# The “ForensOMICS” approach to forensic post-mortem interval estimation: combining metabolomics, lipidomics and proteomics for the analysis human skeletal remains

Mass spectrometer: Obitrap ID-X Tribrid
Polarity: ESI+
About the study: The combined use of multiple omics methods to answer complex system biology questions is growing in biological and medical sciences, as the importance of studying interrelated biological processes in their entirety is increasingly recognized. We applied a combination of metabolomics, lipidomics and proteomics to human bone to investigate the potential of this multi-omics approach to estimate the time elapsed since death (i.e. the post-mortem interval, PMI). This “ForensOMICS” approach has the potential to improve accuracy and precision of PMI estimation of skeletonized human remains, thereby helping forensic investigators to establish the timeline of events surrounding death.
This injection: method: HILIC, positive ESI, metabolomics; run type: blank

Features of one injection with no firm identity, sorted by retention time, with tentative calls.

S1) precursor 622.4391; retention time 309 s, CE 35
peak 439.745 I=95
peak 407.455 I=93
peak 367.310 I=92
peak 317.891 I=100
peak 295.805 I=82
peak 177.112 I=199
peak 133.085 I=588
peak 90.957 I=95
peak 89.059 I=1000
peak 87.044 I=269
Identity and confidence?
Tentative composition C32H62NO10+. The selected precursor is its M+2 isotope peak. (p = 0.67) The spectrum may be mixed.

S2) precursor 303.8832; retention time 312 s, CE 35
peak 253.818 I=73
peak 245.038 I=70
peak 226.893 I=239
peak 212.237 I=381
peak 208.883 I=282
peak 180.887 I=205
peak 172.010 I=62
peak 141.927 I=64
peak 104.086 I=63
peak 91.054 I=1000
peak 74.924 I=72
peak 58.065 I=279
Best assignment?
No confident match or formula. The spectrum may be mixed.

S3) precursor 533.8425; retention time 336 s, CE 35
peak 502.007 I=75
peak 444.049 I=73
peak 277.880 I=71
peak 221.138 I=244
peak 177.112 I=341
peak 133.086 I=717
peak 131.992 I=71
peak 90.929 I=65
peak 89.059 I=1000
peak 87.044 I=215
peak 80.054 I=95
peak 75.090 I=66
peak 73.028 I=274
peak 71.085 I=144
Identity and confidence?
Not annotated. The spectrum may be mixed.

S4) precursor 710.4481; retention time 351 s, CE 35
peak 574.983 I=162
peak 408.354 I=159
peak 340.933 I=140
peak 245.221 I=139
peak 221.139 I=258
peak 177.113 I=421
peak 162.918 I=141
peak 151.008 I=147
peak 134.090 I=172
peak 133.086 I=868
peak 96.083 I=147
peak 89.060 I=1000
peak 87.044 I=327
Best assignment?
Ion C31H68NO16+, likely [M+NH4]+ of C31H64O16; structure open. Class: Organooxygen compounds. (p = 0.81) The spectrum may be mixed.
Annotated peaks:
221.139 C10H21O5+
177.113 C8H17O4+
133.086 C6H13O3+
89.060 C4H9O2+
87.044 C4H7O2+
Possible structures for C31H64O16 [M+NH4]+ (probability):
COCCOCCOCCOCCOCCOCCOCCOCCOCCOCCOCCOCCOCCOCCOCCO, p=0.15
OCCOCCOCCOCCOCCOCCOCCCOCCOCCOCCOCCOCCOCCOCCOCCO (in silico), p=0.03
CC(COCCOCCOCCOCCOCCOCCOCCO)OCCOCCOCCOCCOCCOCCOCCO (in silico), p=0.03
OCCOCCOCCOCCOCCOCCOCCOCCCOCCOCCOCCOCCOCCOCCOCCO (in silico), p=0.03
none of these, p=0.76

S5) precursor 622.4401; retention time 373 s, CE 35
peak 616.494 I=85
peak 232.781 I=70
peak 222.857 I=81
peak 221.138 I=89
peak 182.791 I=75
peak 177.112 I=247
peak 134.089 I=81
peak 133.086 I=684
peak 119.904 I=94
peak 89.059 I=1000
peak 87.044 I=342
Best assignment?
Tentative composition C32H62NO10+. The selected precursor is its M+2 isotope peak. (p = 0.72) The spectrum may be mixed.

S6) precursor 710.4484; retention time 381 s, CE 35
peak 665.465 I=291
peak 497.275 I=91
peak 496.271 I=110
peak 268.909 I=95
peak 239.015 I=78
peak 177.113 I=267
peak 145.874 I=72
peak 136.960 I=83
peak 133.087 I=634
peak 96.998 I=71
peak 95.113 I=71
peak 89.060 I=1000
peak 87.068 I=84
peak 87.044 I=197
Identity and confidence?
Ion C31H68NO16+, likely [M+NH4]+ of C31H64O16; structure open. Class: Organooxygen compounds. This scan alone may not settle the call. (p = 0.80) The spectrum may be mixed.
Annotated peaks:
177.113 C8H17O4+
133.087 C6H13O3+
89.060 C4H9O2+
87.044 C4H7O2+
Possible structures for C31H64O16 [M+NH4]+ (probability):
COCCOCCOCCOCCOCCOCCOCCOCCOCCOCCOCCOCCOCCOCCOCCO, p=0.11
none of these, p=0.89

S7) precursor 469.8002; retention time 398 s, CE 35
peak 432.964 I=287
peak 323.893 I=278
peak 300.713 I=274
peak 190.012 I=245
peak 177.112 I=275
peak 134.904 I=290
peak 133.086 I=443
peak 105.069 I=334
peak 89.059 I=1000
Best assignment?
No confident match or formula. The spectrum may be mixed.

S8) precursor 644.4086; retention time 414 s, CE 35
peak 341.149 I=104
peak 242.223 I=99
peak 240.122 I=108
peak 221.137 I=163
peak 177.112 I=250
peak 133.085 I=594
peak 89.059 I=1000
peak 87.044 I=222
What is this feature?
Unassigned. The spectrum may be mixed.

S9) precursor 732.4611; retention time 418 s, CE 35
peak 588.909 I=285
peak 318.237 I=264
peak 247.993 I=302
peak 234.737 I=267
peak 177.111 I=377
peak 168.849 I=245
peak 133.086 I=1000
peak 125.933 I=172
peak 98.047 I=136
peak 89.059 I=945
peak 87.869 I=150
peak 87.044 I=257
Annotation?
No annotation. The spectrum may be mixed.

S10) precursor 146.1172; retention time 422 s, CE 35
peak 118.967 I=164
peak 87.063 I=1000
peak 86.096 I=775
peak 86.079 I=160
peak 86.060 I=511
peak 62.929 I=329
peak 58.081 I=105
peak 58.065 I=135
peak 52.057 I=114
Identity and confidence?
Ion formula C7H16NO2+; adduct and structure open. Some main peaks are unassigned, so the spectrum may be mixed. The spectrum may be mixed.

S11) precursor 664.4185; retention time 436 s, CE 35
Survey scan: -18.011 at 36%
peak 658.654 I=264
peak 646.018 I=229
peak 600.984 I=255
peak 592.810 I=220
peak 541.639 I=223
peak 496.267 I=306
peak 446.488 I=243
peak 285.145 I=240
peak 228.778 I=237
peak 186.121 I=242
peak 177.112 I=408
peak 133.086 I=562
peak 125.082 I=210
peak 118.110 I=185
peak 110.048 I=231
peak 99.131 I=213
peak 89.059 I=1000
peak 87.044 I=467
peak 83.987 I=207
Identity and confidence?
No annotation.

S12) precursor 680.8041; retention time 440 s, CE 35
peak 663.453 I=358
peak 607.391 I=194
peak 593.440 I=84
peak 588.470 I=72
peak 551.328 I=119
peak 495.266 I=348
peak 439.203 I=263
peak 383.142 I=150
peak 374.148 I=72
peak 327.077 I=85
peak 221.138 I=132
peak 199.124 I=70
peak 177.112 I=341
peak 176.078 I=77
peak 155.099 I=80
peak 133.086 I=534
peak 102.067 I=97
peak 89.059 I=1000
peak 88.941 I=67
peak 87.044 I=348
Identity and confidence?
Not annotated. The spectrum may be mixed.

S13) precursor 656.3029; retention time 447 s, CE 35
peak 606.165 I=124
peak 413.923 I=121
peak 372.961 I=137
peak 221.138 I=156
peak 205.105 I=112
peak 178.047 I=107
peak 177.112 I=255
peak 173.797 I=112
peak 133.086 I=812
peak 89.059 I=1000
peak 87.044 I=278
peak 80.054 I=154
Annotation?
Candidate ion formulas, none certain: C35H46NO11+ (69% of fragment height); C33H47NNaO11+ (69% of fragment height).

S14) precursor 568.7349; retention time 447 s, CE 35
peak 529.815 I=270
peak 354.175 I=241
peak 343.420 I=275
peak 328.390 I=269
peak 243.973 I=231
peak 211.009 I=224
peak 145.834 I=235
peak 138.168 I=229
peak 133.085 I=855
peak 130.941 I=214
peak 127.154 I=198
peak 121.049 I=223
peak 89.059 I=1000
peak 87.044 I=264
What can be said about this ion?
Not annotated. The spectrum may be mixed.

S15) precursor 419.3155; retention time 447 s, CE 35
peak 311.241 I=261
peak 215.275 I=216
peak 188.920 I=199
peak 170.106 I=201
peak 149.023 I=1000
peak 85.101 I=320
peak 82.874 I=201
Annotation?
Tentatively Diisononyl phthalate, CC(C)CCCCCCOC(=O)c1ccccc1C(=O)OCCCCCCC(C)C or a related isomer (C26H42O4, [M+H]+). Class: Benzene and substituted derivatives. (p = 0.65).
Annotated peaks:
149.023 C8H5O3+
85.101 C6H13+
Possible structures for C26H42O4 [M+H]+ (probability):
Diisononyl phthalate, CC(C)CCCCCCOC(=O)c1ccccc1C(=O)OCCCCCCC(C)C, p=0.46
bis(4,5-dimethylheptyl) benzene-1,2-dicarboxylate, CCC(C)C(C)CCCOC(=O)c1ccccc1C(=O)OCCCC(C)C(C)CC, p=0.04
none of these, p=0.50

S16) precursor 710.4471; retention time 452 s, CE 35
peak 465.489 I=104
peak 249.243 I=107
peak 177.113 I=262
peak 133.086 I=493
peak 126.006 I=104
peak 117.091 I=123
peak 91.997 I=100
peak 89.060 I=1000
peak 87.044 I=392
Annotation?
Ion C31H68NO16+, likely [M+NH4]+ of C31H64O16; structure open. (p = 0.84) The spectrum may be mixed.
Annotated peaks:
177.113 C8H17O4+
133.086 C6H13O3+
117.091 C6H13O2+
89.060 C4H9O2+
87.044 C4H7O2+
Possible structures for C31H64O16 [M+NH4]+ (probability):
COCCOCCOCCOCCOCCOCCOCCOCCOCCOCCOCCOCCOCCOCCOCCO, p=0.15
OCCOCCOCCOCCOCCOCCOCCCOCCOCCOCCOCCOCCOCCOCCOCCO (in silico), p=0.03
CC(COCCOCCOCCOCCOCCOCCOCCO)OCCOCCOCCOCCOCCOCCOCCO (in silico), p=0.03
OCCOCCOCCOCCOCCOCCOCCOCCCOCCOCCOCCOCCOCCOCCOCCO (in silico), p=0.03
none of these, p=0.76

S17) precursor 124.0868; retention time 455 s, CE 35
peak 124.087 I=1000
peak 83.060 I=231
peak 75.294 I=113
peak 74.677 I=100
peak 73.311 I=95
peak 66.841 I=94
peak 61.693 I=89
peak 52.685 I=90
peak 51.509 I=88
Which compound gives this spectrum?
Tentative composition C6H10N3+. This scan alone may not settle the call.

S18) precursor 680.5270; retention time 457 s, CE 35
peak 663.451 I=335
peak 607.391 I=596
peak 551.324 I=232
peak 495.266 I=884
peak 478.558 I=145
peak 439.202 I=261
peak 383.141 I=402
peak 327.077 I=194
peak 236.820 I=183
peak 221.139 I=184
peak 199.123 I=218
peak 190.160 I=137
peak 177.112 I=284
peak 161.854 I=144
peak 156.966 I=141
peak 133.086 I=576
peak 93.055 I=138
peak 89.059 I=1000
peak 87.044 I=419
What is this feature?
Tentative composition C41H71NNaO5+. This ion alone may not settle the call. Some main peaks are unassigned, so the spectrum may be mixed.

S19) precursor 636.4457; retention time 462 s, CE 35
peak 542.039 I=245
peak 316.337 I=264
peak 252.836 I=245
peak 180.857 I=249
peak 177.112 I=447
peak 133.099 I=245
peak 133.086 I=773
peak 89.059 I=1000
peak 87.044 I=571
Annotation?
No annotation. The spectrum may be mixed.
